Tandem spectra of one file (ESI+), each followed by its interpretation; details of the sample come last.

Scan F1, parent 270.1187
m/z 90.0557; 999 "C3H8NO2+" / 91.0589; 145 / 156.0773; 100 / 110.0719; 67 / 254.0779; 62 / 76.0401; 40 "C2H6NO2+" / 97.0291; 34 / 69.0343; 32 / 127.0395; 30.
-> Best ion formula, uncertain: C9H20NO8+. Another ion of the same compound would help confirm this. RT 1.5 min.

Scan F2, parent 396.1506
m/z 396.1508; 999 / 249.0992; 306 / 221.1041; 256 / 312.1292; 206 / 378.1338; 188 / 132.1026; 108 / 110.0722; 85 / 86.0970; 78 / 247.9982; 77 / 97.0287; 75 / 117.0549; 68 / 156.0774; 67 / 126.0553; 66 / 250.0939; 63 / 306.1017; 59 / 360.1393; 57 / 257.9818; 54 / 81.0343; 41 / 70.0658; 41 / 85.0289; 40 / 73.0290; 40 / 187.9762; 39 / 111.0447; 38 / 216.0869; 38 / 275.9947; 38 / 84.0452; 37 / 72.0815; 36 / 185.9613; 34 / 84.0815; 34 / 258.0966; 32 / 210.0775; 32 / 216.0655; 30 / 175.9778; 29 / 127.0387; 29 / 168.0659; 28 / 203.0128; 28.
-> Neutral losses: C6H10O4 to 250.0939. Low-mass fragments fit 156.0774 C6H10N3O2+, 132.1026 C6H14NO2+, 126.0553 C6H8NO2+, 117.0549 C5H9O3+, 111.0447 C6H7O2+, 97.0287 C5H5O2+, 86.0970 C5H12N+, 85.0289 C4H5O2+, 84.0815 C5H10N+, 84.0452 C4H6NO+, 81.0343 C5H5O+, 73.0290 C3H5O2+, 72.0815 C4H10N+, 70.0658 C4H8N+. Possible markers: 86.0970 (leucine or isoleucine immonium). No confident formula. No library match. RT 3.5 min.

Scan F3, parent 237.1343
m/z 237.1343; 999 "precursor" / 192.0660; 666 / 70.0659; 589 "C4H8N+" / 108.0450; 495 "C6H6NO+" / 109.0290; 400 "C6H5O2+" / 191.0821; 359 "C10H11N2O2+" / 130.0503; 335 / 219.0773; 306 / 154.0503; 213 / 164.0710; 201 "C9H10NO2+" / 166.0620; 196 "C7H8N3O2+" / 110.0719; 159 "C5H8N3+" / 209.1407; 141 "C10H17N4O+" / 84.0450; 108 "C4H6NO+" / 97.0291; 82 "C5H5O2+" / 81.0342; 80 "C5H5O+" / 210.0768; 70 / 126.0554; 69 "C6H8NO2+" / 142.0502; 69 / 164.1189; 66 "C9H14N3+" / 96.0450; 50 "C5H6NO+" / 84.0815; 49 "C5H10N+" / 220.1006; 48 / 72.0816; 43 "C4H10N+" / 114.0553; 41 "C5H8NO2+" / 170.0823; 34 / 177.1030; 34 "C10H13N2O+" / 177.1392; 30 / 202.0869; 29 / 191.0226; 27 / 220.0608; 27 / 98.9758; 25 / 192.1009; 24 / 136.0761; 23 / 173.0123; 23 / 174.0559; 20.
-> Best ion formula, uncertain: C11H17N4O2+. RT 3.5 min.

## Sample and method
Source given for the study: cereal vinegar sediment (food)
Acquired on: Q Exactive HF-X
Extract: 80% methanol
Material: cereal vinegar sediment
Method: positive mode, HSS T3, Q Exactive HF-X
Project: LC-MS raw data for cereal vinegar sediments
